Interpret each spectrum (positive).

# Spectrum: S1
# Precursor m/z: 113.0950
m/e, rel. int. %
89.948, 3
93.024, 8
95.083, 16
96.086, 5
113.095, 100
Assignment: Composition C7H13O+; not identified further. A better scan would help confirm this. Retention 373 s.

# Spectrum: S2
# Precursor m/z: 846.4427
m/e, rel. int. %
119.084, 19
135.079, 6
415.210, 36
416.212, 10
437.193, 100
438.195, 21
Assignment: Ion formula probably C48H64NO12+. This ion alone may not settle the call. Confidence 0.77. Retention 369 s.
Peaks:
  m/z 119.084 C9H11+
  m/z 135.079 C9H11O+
  m/z 415.210 C24H31O6+
  m/z 437.193 C26H29O6+

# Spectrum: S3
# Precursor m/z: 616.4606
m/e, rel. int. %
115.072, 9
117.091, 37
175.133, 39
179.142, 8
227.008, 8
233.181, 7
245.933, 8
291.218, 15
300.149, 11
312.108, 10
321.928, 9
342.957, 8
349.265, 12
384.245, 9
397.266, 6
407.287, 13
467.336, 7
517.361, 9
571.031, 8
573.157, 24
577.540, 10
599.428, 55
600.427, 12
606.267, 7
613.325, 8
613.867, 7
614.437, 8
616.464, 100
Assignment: Ion formula probably C30H66NO11+. A better scan would help confirm this. Retention 351 s.

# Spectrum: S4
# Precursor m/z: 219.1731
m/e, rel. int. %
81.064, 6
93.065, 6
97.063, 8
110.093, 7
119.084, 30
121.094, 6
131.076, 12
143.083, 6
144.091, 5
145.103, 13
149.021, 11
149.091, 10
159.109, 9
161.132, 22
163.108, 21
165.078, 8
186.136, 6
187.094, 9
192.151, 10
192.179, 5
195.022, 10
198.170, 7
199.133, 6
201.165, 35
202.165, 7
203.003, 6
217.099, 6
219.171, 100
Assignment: Ion formula probably C15H23O+. Retention 350 s.

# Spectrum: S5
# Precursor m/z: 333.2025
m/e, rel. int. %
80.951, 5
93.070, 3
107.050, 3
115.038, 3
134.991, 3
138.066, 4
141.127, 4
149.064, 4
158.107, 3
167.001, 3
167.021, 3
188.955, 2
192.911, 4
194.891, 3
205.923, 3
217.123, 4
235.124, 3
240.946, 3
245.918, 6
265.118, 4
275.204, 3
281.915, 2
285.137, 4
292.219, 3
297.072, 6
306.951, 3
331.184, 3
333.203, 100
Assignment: Ion formula probably C20H29O4+. A better scan would help confirm this. Retention 354 s.

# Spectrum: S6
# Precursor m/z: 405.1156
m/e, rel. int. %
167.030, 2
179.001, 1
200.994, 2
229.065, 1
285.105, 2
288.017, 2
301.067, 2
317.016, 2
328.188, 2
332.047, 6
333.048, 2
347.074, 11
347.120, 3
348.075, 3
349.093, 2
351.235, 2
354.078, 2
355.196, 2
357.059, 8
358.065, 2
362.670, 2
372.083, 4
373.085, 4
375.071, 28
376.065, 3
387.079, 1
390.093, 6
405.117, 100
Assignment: Likely formula C20H20O9 ([M+H]+, ion C20H21O9+). Likely class: Flavonoids. Confidence 0.83. Retention 359 s.
Peaks:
  m/z 229.065 C17H9O+
  m/z 301.067 C16H13O6+
  m/z 347.074 C17H15O8+
  m/z 349.093 C17H17O8+
  m/z 357.059 C18H13O8+
  m/z 375.071 C18H15O9+
  m/z 405.117 C20H21O9+ precursor

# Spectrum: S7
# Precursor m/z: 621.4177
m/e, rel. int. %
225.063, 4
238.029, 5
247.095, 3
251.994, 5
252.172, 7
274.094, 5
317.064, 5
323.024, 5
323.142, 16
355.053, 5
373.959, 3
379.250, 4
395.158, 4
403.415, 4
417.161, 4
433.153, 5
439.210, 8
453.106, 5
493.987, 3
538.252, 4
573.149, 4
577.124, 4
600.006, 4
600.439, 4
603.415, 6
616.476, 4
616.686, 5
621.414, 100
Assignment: Ion formula probably C30H62NaO11+. This ion alone may not settle the call. Retention 354 s.

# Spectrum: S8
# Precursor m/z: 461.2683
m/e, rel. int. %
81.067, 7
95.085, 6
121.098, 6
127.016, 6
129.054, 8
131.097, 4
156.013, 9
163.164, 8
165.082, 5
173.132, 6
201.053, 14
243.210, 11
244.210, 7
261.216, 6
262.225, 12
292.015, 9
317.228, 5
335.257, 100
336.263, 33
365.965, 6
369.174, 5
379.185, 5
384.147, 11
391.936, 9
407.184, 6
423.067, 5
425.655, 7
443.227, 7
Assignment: Ion formula probably C23H42O7P+. Confidence 0.58. Retention 358 s.
Peaks:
  m/z 95.085 C7H11+
  m/z 129.054 C6H9O3+
  m/z 173.132 C13H17+
  m/z 243.210 C18H27+
  m/z 335.257 C21H35O3+
  m/z 379.185 C17H32O7P+
Possible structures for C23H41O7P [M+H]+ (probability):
  CCC=CCC=CCC=CCCCCCCCC(=O)OCC(O)COP(=O)(O)OCC 38%
  CCCCCC=CCC=CCC=CCCCCC(=O)OCC(O)COP(=O)(O)OCC 16%
  other 46%

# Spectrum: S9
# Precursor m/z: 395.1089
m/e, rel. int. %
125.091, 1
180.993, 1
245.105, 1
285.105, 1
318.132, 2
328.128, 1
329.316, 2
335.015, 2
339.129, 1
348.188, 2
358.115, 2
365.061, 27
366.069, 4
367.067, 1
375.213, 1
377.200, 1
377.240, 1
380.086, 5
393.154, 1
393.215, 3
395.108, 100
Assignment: Likely formula C20H20O7 ([M+Na]+, ion C20H20NaO7+). A better scan would help confirm this. Confidence 0.72. Retention 343 s.
Peaks:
  m/z 365.061 C18H14NaO7+
  m/z 395.108 C20H20NaO7+ precursor

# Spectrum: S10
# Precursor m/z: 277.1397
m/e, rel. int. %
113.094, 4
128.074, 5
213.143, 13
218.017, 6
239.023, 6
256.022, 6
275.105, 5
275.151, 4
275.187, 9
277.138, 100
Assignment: Ion formula probably C14H22NaO4+. This ion alone may not settle the call. Retention 337 s.

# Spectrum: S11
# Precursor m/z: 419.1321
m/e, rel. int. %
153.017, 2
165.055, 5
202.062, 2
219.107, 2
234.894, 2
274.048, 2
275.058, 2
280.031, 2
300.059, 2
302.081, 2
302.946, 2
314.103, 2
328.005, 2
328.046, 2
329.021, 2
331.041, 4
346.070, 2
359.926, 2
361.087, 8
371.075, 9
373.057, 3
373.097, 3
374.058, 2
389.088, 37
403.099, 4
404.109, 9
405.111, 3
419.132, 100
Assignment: [M+H]+ of C21H22O9; a weak lead is 7-Hydroxy-3,3',4',5,6,8-hexamethoxyflavone, COc1ccc(-c2oc3c(OC)c(O)c(OC)c(OC)c3c(=O)c2OC)cc1OC or something close to it. Confidence 0.52. Retention 381 s.
Peaks:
  m/z 153.017 C7H5O4+
  m/z 165.055 C9H9O3+
  m/z 331.041 C16H11O8+
  m/z 361.087 C18H17O8+
  m/z 371.075 C19H15O8+
  m/z 389.088 C19H17O9+
  m/z 403.099 C20H19O9+
  m/z 419.132 C21H23O9+ precursor
Possible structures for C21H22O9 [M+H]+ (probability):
  COc1ccc(-c2oc3c(OC)c(OC)c(OC)c(O)c3c(=O)c2OC)cc1OC 27%
  Natsudaidain, COc1ccc(-c2oc3c(OC)c(OC)c(OC)c(OC)c3c(=O)c2O)cc1OC 7%
  7-Hydroxy-3,3',4',5,6,8-hexamethoxyflavone, COc1ccc(-c2oc3c(OC)c(O)c(OC)c(OC)c3c(=O)c2OC)cc1OC 4%
  COc1ccc(-c2oc3c(O)c(OC)c(OC)c(OC)c3c(=O)c2OC)cc1OC 4%
  other 58%

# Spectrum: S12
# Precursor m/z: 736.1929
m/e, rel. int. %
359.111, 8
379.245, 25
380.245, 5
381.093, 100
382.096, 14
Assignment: Ranked ion formulas (unconfirmed): C29H38NO21+ (score 0.15, explains 100%). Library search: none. Retention 338 s.

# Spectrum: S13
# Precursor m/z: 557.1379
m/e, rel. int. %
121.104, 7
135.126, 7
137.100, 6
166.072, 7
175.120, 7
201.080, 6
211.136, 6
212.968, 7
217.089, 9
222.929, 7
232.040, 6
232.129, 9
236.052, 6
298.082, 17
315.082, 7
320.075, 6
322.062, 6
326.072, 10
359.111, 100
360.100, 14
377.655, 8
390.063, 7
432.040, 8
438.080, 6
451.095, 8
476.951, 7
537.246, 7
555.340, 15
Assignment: Ion formula probably C26H30KO11+. A better scan would help confirm this. Confidence 0.72. Retention 339 s.
Peaks:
  m/z 315.082 C12H20KO7+
  m/z 451.095 C19H24KO10+

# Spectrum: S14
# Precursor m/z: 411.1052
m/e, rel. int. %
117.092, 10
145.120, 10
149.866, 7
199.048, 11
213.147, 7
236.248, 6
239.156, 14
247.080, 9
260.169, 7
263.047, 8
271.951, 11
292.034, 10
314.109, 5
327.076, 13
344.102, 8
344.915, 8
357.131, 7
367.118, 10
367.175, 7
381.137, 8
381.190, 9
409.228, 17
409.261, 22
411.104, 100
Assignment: Ion formula probably C20H20NaO8+. A better scan would help confirm this. Retention 329 s.

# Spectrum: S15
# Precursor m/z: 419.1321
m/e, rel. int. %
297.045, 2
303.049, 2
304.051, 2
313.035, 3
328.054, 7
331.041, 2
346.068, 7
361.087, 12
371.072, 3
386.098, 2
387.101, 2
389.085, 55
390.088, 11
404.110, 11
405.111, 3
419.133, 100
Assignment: [M+H]+ of C21H22O9; a weak lead is 7-Hydroxy-3,3',4',5,6,8-hexamethoxyflavone, COc1ccc(-c2oc3c(OC)c(O)c(OC)c(OC)c3c(=O)c2OC)cc1OC or something close to it. Likely class: Flavonoids. Confidence 0.53. Retention 340 s.
Peaks:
  m/z 361.087 C18H17O8+
  m/z 371.072 C19H15O8+
  m/z 389.085 C19H17O9+
  m/z 419.133 C21H23O9+ precursor
Possible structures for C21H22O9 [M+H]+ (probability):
  COc1ccc(-c2oc3c(OC)c(OC)c(OC)c(O)c3c(=O)c2OC)cc1OC 30%
  Natsudaidain, COc1ccc(-c2oc3c(OC)c(OC)c(OC)c(OC)c3c(=O)c2O)cc1OC 7%
  7-Hydroxy-3,3',4',5,6,8-hexamethoxyflavone, COc1ccc(-c2oc3c(OC)c(O)c(OC)c(OC)c3c(=O)c2OC)cc1OC 5%
  Gardenin A, COc1cc(-c2cc(=O)c3c(O)c(OC)c(OC)c(OC)c3o2)cc(OC)c1OC 3%
  other 55%

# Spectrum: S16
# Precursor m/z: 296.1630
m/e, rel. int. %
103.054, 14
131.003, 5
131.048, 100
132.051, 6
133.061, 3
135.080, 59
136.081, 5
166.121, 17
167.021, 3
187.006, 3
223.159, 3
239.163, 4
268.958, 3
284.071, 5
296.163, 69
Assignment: [M+H]+ of C19H21NO2, probably Herclavine, COc1ccc(CCN(C)C(=O)C=Cc2ccccc2)cc1. Likely class: Cinnamic acids and derivatives. Confidence 0.76. Retention 345 s.
Peaks:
  m/z 103.054 C8H7+ (piece *C=Cc1ccccc1)
  m/z 131.048 C9H7O+
  m/z 135.080 C9H11O+
  m/z 166.121 C10H16NO+
  m/z 296.163 C19H22NO2+ precursor
Possible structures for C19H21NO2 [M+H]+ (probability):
  Herclavine, COc1ccc(CCN(C)C(=O)C=Cc2ccccc2)cc1 76%
  other 24%

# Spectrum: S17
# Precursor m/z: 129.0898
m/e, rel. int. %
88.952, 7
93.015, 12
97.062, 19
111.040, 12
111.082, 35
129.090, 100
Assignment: Composition C7H13O2+; not identified further. A better scan would help confirm this. Retention 373 s.

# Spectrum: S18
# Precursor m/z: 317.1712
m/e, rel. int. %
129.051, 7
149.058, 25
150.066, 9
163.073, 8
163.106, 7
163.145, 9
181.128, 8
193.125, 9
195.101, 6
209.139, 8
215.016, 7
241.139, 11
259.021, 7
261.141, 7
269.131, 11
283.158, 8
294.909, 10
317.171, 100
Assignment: Ion formula probably C17H26NaO4+. A better scan would help confirm this. Retention 379 s.

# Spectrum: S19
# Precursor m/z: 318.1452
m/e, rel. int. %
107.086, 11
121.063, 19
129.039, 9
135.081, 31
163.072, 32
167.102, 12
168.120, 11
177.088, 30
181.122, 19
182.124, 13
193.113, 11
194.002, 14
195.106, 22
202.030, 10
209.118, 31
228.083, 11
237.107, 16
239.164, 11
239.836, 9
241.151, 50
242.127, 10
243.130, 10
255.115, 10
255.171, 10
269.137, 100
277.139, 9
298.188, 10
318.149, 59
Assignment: Ion formula probably C19H21NNaO2+. This ion alone may not settle the call. Retention 345 s.

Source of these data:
Organism or sample type: Citrus sinensis
Instrument: maXis 4G
Material: leaf
Extract: ethanol (100%)
Study: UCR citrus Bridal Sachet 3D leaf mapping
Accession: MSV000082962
